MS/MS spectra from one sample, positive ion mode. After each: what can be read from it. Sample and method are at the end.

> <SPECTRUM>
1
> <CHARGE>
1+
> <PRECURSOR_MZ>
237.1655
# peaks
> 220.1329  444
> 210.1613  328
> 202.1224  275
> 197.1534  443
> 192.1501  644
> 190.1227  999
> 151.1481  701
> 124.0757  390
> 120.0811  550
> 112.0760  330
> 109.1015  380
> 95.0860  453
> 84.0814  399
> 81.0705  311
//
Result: Fragments with one fitting formula: 151.1481 C11H19+, 81.0705 C6H9+. Retention 9.6 min.

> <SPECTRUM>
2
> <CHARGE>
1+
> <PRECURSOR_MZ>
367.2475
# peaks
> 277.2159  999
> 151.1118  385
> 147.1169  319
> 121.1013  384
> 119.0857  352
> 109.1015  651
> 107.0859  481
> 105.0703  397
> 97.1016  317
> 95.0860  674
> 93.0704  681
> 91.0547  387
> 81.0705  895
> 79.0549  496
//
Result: Fragments with one fitting formula: 151.1118 C10H15O+, 147.1169 C11H15+, 121.1013 C9H13+, 119.0857 C9H11+, 109.1015 C8H13+, 107.0859 C8H11+, 105.0703 C8H9+, 97.1016 C7H13+, 95.0860 C7H11+, 93.0704 C7H9+, 91.0547 C7H7+, 81.0705 C6H9+. Retention 9.6 min.

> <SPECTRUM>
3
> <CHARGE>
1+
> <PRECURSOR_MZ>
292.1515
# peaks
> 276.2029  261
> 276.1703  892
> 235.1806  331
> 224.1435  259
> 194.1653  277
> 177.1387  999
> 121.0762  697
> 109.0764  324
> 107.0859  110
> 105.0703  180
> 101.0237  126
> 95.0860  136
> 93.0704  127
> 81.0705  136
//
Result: Fragments with one fitting formula: 109.0764 C6H9N2+, 107.0859 C8H11+, 105.0703 C8H9+, 101.0237 C4H5O3+, 95.0860 C7H11+, 93.0704 C7H9+. Retention 9.6 min.

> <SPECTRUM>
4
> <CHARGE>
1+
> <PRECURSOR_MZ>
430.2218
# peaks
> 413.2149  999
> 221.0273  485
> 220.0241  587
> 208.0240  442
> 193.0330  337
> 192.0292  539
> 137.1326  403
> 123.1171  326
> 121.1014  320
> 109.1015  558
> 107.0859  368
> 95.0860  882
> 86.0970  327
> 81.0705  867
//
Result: Fragments with one fitting formula: 137.1326 C10H17+, 123.1171 C9H15+, 121.1014 C9H13+, 109.1015 C8H13+, 107.0859 C8H11+, 95.0860 C7H11+, 86.0970 C5H12N+, 81.0705 C6H9+. Retention 9.6 min.

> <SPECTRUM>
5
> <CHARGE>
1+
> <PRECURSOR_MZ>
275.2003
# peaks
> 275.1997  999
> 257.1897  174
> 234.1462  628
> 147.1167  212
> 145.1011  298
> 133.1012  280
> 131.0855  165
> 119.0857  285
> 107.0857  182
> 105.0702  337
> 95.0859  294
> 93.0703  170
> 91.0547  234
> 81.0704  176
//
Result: Composition C18H27O2+; not identified further. Estimated probability 1.00. Retention 9.6 min.
Peak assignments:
m/z 81.0704 C6H9+
m/z 91.0547 C7H7+
m/z 93.0703 C7H9+
m/z 95.0859 C7H11+
m/z 105.0702 C8H9+
m/z 107.0857 C8H11+
m/z 119.0857 C9H11+
m/z 131.0855 C10H11+
m/z 133.1012 C10H13+
m/z 145.1011 C11H13+
m/z 147.1167 C11H15+
m/z 257.1897 C18H25O+
m/z 275.1997 precursor

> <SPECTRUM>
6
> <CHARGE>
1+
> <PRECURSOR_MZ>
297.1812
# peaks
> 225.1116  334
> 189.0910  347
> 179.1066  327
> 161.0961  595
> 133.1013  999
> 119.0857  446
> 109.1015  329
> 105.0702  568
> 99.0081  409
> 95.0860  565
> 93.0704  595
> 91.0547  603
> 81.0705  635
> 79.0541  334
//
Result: Tentative formulas, best first: C15H25N2O4+, score 0.31. Fragments with one fitting formula: 133.1013 C10H13+, 119.0857 C9H11+, 109.1015 C8H13+, 105.0702 C8H9+, 99.0081 C4H3O3+, 95.0860 C7H11+, 93.0704 C7H9+, 91.0547 C7H7+, 81.0705 C6H9+, 79.0541 C6H7+. Retention 9.6 min.

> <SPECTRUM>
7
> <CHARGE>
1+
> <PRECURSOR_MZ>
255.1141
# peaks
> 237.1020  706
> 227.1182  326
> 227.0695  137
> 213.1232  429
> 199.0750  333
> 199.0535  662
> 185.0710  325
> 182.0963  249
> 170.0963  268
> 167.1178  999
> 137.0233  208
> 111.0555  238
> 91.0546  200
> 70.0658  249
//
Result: Fragments with one fitting formula: 170.0963 C12H12N+, 111.0555 C5H7N2O+, 91.0546 C7H7+. Retention 9.7 min.

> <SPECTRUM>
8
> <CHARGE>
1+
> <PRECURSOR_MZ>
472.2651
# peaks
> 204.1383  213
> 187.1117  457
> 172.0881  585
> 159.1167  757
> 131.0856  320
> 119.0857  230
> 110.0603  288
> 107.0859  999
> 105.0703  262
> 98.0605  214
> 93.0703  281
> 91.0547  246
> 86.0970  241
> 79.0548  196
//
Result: Tentative formulas, best first: C22H38N3O8+, score 0.37. Fragments with one fitting formula: 159.1167 C12H15+, 131.0856 C10H11+, 119.0857 C9H11+, 110.0603 C6H8NO+, 107.0859 C8H11+, 105.0703 C8H9+, 98.0605 C5H8NO+, 93.0703 C7H9+, 91.0547 C7H7+, 86.0970 C5H12N+, 79.0548 C6H7+. Retention 9.7 min.

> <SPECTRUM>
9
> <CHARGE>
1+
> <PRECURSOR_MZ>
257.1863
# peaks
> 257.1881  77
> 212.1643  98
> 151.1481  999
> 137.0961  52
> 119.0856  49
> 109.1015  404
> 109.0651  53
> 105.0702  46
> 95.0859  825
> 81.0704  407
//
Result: Ion formula probably C13H25N2O3+. This scan alone may not settle the call. Estimated probability 0.65. Retention 9.7 min.
Peak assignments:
m/z 81.0704 C6H9+
m/z 95.0859 C7H11+
m/z 105.0702 C8H9+
m/z 109.0651 C7H9O+
m/z 109.1015 C8H13+
m/z 119.0856 C9H11+
m/z 137.0961 C9H13O+
m/z 151.1481 C11H19+
m/z 212.1643 C12H22NO2+
m/z 257.1881 precursor

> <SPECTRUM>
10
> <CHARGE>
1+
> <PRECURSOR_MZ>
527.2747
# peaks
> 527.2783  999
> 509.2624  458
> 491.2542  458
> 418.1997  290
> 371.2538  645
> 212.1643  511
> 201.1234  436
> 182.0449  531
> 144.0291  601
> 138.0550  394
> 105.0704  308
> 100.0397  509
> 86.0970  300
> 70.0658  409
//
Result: Tentative formulas, best first: C29H39N2O7+, score 0.90. If right, neutral C29H38N2O7, [M+H]+. Under C29H39N2O7+: fragments: 491.2542 C29H35N2O5+, 212.1643 C12H22NO2+, 201.1234 C9H17N2O3+, 182.0449 C8H8NO4+, 144.0291 C5H6NO4+, 138.0550 C7H8NO2+, 105.0704 C8H9+, 100.0397 C4H6NO2+, 86.0970 C5H12N+, 70.0658 C4H8N+. Precursor loses 2 H2O to 491.2542. Retention 9.7 min.

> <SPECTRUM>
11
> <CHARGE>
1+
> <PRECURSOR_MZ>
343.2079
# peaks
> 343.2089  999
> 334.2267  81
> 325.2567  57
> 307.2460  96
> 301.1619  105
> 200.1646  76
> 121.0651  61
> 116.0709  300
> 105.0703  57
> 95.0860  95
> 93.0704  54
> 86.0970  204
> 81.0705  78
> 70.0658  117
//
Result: Ion formula probably C14H27N6O4+. The call may need more than this one scan. Estimated probability 0.55. Retention 9.7 min.
Peak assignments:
m/z 70.0658 C4H8N+
m/z 81.0705 C6H9+
m/z 86.0970 C5H12N+
m/z 93.0704 C7H9+
m/z 95.0860 C7H11+
m/z 105.0703 C8H9+
m/z 116.0709 C5H10NO2+
m/z 121.0651 C8H9O+
m/z 200.1646 C11H22NO2+
m/z 301.1619 C11H21N6O4+
m/z 343.2089 precursor
Chance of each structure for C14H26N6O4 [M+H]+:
30% alanylprolylarginine, CC(N)C(=O)N1CCCC1C(=O)NC(CCCN=C(N)N)C(=O)O
70% other

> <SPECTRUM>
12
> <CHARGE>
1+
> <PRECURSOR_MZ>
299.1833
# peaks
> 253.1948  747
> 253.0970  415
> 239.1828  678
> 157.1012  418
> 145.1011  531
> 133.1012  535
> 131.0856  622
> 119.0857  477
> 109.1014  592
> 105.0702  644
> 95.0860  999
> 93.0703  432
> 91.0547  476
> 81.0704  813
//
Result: Fragments with one fitting formula: 157.1012 C12H13+, 145.1011 C11H13+, 133.1012 C10H13+, 131.0856 C10H11+, 119.0857 C9H11+, 109.1014 C8H13+, 105.0702 C8H9+, 95.0860 C7H11+, 93.0703 C7H9+, 91.0547 C7H7+, 81.0704 C6H9+. Retention 9.7 min.

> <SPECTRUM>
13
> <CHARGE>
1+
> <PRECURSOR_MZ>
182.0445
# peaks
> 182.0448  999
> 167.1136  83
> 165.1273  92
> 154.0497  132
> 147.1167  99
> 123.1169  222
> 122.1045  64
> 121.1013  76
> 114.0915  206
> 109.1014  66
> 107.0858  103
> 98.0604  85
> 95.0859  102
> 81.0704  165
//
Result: Ion formula probably C8H8NO4+. The call may need more than this one scan. Retention 9.8 min.

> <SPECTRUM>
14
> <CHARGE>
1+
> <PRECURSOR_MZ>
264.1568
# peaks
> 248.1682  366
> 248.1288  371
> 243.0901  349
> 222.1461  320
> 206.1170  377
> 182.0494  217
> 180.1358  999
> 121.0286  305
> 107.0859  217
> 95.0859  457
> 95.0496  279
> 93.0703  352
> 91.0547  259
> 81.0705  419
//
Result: Precursor loses C2H2O to 222.1461. Fragments with one fitting formula: 107.0859 C8H11+, 95.0859 C7H11+, 95.0496 C6H7O+, 93.0703 C7H9+, 81.0705 C6H9+. Retention 9.8 min.

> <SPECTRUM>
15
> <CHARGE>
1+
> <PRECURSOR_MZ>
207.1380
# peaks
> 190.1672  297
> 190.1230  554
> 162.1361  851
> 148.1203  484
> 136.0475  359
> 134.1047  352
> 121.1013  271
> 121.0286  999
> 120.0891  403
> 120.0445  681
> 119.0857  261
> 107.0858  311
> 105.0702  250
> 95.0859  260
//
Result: C13H19O2+; most likely C13H18O2 as [M+H]+. No structure assigned. Some main peaks are unassigned, so the spectrum may be mixed. Retention 9.8 min.

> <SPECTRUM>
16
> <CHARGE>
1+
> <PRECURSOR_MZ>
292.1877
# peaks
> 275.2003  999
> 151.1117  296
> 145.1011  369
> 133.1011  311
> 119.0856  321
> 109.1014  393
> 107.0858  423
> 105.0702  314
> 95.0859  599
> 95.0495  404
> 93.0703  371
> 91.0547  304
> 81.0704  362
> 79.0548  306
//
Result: Fragments with one fitting formula: 151.1117 C10H15O+, 109.1014 C8H13+, 107.0858 C8H11+, 95.0859 C7H11+, 95.0495 C6H7O+, 93.0703 C7H9+, 91.0547 C7H7+, 81.0704 C6H9+, 79.0548 C6H7+. Retention 9.8 min.

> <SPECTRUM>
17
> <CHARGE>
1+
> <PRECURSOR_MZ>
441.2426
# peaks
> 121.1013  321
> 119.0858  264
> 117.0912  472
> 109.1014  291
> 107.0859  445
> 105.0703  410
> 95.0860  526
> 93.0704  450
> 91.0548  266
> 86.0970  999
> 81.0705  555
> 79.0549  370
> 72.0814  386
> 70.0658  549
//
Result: Fragments with one fitting formula: 121.1013 C9H13+, 119.0858 C9H11+, 117.0912 C6H13O2+, 109.1014 C8H13+, 107.0859 C8H11+, 105.0703 C8H9+, 95.0860 C7H11+, 93.0704 C7H9+, 91.0548 C7H7+, 86.0970 C5H12N+, 81.0705 C6H9+. Retention 9.8 min.

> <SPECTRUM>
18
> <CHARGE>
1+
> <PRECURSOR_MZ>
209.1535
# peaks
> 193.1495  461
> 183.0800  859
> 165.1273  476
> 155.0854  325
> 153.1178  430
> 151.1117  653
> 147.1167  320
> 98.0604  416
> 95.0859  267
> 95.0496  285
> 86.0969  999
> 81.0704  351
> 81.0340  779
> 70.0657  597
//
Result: Fragments with one fitting formula: 165.1273 C11H17O+, 151.1117 C10H15O+, 147.1167 C11H15+, 95.0859 C7H11+, 95.0496 C6H7O+, 86.0969 C5H12N+, 81.0704 C6H9+, 81.0340 C5H5O+. Retention 9.8 min.

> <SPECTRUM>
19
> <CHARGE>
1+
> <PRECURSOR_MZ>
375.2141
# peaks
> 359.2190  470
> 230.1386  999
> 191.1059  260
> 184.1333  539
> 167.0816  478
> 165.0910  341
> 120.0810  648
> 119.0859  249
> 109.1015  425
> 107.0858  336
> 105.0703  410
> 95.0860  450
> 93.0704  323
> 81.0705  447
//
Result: Fragments with one fitting formula: 167.0816 C8H11N2O2+, 120.0810 C8H10N+, 119.0859 C9H11+, 109.1015 C8H13+, 107.0858 C8H11+, 105.0703 C8H9+, 95.0860 C7H11+, 93.0704 C7H9+. Retention 9.8 min.

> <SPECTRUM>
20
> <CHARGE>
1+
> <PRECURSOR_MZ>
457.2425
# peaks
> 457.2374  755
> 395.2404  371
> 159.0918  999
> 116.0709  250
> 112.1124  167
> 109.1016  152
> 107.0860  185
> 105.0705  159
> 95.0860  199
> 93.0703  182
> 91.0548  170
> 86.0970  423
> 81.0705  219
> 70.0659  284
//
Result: Fragments with one fitting formula: 159.0918 C10H11N2+, 116.0709 C5H10NO2+, 112.1124 C7H14N+, 109.1016 C8H13+, 107.0860 C8H11+, 105.0705 C8H9+, 95.0860 C7H11+, 93.0703 C7H9+, 91.0548 C7H7+, 86.0970 C5H12N+, 81.0705 C6H9+. Retention 9.8 min.

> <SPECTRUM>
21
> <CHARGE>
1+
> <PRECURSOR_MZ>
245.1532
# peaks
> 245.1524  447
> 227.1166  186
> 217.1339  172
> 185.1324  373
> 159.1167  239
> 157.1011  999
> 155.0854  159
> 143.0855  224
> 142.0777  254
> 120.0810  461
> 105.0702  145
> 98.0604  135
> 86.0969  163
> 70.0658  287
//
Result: Precursor loses C2H4O2 to 185.1324. Fragments with one fitting formula: 159.1167 C12H15+, 157.1011 C12H13+, 155.0854 C12H11+, 143.0855 C11H11+, 105.0702 C8H9+, 86.0969 C5H12N+. Retention 9.8 min.

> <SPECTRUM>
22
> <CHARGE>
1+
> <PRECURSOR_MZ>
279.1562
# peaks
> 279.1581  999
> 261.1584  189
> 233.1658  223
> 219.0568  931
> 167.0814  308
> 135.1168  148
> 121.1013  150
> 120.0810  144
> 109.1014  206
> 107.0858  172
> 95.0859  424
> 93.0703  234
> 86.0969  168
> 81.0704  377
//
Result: Fragments with one fitting formula: 135.1168 C10H15+, 121.1013 C9H13+, 109.1014 C8H13+, 107.0858 C8H11+, 95.0859 C7H11+, 93.0703 C7H9+, 86.0969 C5H12N+, 81.0704 C6H9+. Retention 9.9 min.

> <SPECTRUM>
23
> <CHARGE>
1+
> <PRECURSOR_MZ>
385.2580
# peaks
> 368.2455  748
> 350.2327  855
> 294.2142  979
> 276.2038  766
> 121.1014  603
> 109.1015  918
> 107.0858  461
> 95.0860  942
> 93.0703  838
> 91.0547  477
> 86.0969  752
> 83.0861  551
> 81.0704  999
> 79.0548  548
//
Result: Fragments with one fitting formula: 121.1014 C9H13+, 109.1015 C8H13+, 107.0858 C8H11+, 95.0860 C7H11+, 93.0703 C7H9+, 91.0547 C7H7+, 86.0969 C5H12N+, 83.0861 C6H11+, 81.0704 C6H9+, 79.0548 C6H7+. Retention 9.9 min.

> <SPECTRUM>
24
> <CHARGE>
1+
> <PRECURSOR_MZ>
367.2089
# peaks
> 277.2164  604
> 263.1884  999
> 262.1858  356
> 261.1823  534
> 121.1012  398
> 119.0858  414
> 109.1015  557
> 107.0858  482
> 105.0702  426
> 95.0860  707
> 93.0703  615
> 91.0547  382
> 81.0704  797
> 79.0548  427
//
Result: Fragments with one fitting formula: 121.1012 C9H13+, 119.0858 C9H11+, 109.1015 C8H13+, 107.0858 C8H11+, 105.0702 C8H9+, 95.0860 C7H11+, 93.0703 C7H9+, 91.0547 C7H7+, 81.0704 C6H9+, 79.0548 C6H7+. Retention 9.9 min.

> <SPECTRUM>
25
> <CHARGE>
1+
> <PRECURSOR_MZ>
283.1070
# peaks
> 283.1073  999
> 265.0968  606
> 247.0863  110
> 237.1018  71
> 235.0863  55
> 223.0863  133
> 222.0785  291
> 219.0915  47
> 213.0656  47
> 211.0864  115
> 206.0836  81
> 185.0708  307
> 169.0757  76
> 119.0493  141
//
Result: C16H15N2O3+; most likely C16H14N2O3 as [M+H]+. No structure assigned. Estimated probability 0.85. Retention 9.9 min.
Peak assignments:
m/z 119.0493 C8H7O+
m/z 169.0757 C11H9N2+
m/z 185.0708 C11H9N2O+
m/z 206.0836 C14H10N2+•
m/z 211.0864 C13H11N2O+
m/z 213.0656 C12H9N2O2+
m/z 219.0915 C15H11N2+
m/z 222.0785 C14H10N2O+•
m/z 223.0863 C14H11N2O+
m/z 235.0863 C15H11N2O+
m/z 237.1018 C15H13N2O+
m/z 247.0863 C16H11N2O+
m/z 265.0968 C16H13N2O2+
m/z 283.1073 precursor
Chance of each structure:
13% O=C(CO)CCC(=O)c1nccc2c1[nH]c1ccccc12 as [M+H]+ (in silico)
7% 3,4,5-trihydroxy-1-(9H-pyrido[3,4-b]indol-1-yl)pentan-1-one, O=C(CC(O)C(O)CO)c1nccc2c1[nH]c1ccccc12 as [M+H-H2O]+
3% OCC(O)C1C=C(O)c2nccc3c4ccccc4n1c23 as [M+H]+ (in silico)
77% other

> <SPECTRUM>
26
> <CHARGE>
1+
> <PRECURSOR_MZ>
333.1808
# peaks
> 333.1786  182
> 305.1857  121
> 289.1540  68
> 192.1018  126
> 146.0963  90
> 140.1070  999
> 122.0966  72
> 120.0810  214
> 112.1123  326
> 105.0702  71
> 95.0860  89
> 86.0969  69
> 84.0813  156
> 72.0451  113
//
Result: C18H25N2O4+; most likely C18H24N2O4 as [M+H]+. No structure assigned. Estimated probability 0.76. Retention 9.9 min.
Peak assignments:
m/z 72.0451 C3H6NO+
m/z 84.0813 C5H10N+
m/z 86.0969 C5H12N+
m/z 95.0860 C7H11+
m/z 105.0702 C8H9+
m/z 112.1123 C7H14N+
m/z 120.0810 C8H10N+
m/z 122.0966 C8H12N+
m/z 140.1070 C8H14NO+
m/z 146.0963 C10H12N+
m/z 192.1018 C11H14NO2+
m/z 305.1857 C17H25N2O3+
m/z 333.1786 precursor

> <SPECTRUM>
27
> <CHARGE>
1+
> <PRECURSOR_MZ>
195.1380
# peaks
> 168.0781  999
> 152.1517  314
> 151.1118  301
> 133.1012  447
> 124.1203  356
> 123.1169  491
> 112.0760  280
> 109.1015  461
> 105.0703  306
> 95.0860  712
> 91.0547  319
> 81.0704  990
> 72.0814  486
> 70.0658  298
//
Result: Fragments with one fitting formula: 151.1118 C10H15O+, 133.1012 C10H13+, 123.1169 C9H15+, 109.1015 C8H13+, 105.0703 C8H9+, 95.0860 C7H11+, 91.0547 C7H7+, 81.0704 C6H9+. Retention 9.9 min.

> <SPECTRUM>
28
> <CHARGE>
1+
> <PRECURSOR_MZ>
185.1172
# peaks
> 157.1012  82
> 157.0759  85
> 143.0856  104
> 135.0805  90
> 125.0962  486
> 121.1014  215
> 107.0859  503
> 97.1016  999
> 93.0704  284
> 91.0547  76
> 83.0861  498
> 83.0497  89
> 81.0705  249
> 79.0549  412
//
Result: [M+H-H2O]+ of C10H18O4; best candidate, uncertain: COC(=O)CCCCCCCC(=O)O. Estimated probability 0.58. Retention 9.9 min.
Peak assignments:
m/z 79.0549 C6H7+
m/z 81.0705 C6H9+
m/z 83.0497 C5H7O+
m/z 83.0861 C6H11+
m/z 91.0547 C7H7+
m/z 93.0704 C7H9+
m/z 97.1016 C7H13+
m/z 107.0859 C8H11+
m/z 121.1014 C9H13+
m/z 125.0962 C8H13O+
m/z 135.0805 C9H11O+
Chance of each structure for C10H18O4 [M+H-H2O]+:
58% COC(=O)CCCCCCCC(=O)O
6% Sebacic acid, O=C(O)CCCCCCCCC(=O)O
36% other

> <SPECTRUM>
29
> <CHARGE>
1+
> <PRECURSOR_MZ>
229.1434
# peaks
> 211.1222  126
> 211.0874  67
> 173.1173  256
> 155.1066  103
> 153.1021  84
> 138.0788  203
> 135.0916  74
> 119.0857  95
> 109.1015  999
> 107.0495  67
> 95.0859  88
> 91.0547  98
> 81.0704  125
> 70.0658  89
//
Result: C12H21O4+; most likely C12H20O4 as [M+H]+. No structure assigned. Estimated probability 0.87. Retention 9.9 min.
Peak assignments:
m/z 81.0704 C6H9+
m/z 91.0547 C7H7+
m/z 95.0859 C7H11+
m/z 107.0495 C7H7O+
m/z 109.1015 C8H13+
m/z 119.0857 C9H11+
m/z 155.1066 C9H15O2+
m/z 173.1173 C9H17O3+

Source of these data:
MS platform: Q Exactive
Medium: modified maltose-yeast extract-malt extract agar
Run type: medium control
Data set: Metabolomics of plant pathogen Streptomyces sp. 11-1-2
Keywords: Streptomyces, Phytotoxin, Plant pathogen, metabolomics
